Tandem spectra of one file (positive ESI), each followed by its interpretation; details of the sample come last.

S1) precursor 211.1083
50-100%: 121.065 [C8H9O+ (loss of C2H6N2O2)]
15-50%: 86.060 [C4H8NO+], 93.070 [C7H9+], 98.059, 103.054 [C8H7+], 114.056 [C5H8NO2+ (loss of C5H7NO)], 211.110 [C10H15N2O3+ (precursor)]
4-15%: 80.946, 84.961, 91.055 [C7H7+], 92.056, 93.044, 108.084, 110.071, 122.067, 154.071, 163.123
0-4%: 79.053, 84.080, 94.073, 95.051, 96.080, 97.931, 100.930, 104.051, 105.047, 105.072, 106.026, 108.046, 109.089, 126.080, 128.061, 147.096, 149.062, 184.013, 190.140
Which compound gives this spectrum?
Likely formula C10H14N2O3 ([M+H]+, ion C10H15N2O3+). A better scan would help confirm this. Estimated probability 0.71. Retention time: 74 s.

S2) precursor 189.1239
50-100%: 86.096 [C5H12N+]
15-50%: 84.045 [C4H6NO+]
4-15%: 87.098, 97.968, 102.056 [C4H8NO2+ (loss of C4H9NO)], 132.102 [C6H14NO2+ (loss of C2H3NO)], 143.119 [C7H15N2O+ (loss of CH2O2)]
0-4%: 86.009, 89.941, 100.933, 101.131, 107.951, 109.993, 130.053, 135.971
Identity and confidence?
Likely formula C8H16N2O3 ([M+H]+, ion C8H17N2O3+). Class: Carboxylic acids and derivatives. A better scan would help confirm this. Estimated probability 0.75. Retention time: 72 s.

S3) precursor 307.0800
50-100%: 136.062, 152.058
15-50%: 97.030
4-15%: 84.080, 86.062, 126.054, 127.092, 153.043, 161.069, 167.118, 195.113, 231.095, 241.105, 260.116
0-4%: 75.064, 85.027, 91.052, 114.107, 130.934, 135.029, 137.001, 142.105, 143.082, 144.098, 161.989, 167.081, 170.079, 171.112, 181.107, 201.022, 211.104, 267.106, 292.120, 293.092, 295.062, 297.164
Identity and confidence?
Low-mass fragments fit 97.030 C5H5O2+, 84.080 C5H10N+. Retention time: 74 s.

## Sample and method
Sample origin: Prevotella melaninogenica
Mass spectrometer: maXis
Preparation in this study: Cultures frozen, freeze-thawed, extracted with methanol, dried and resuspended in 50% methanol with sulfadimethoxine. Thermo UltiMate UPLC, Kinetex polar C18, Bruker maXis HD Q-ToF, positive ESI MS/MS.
Extract: methanol
Method: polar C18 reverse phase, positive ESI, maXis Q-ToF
Time: 72 h anaerobic incubation
Material: bacterial culture
Strain: Prevotella melaninogenica D18
Medium: fecal culture medium with bile salts
Project: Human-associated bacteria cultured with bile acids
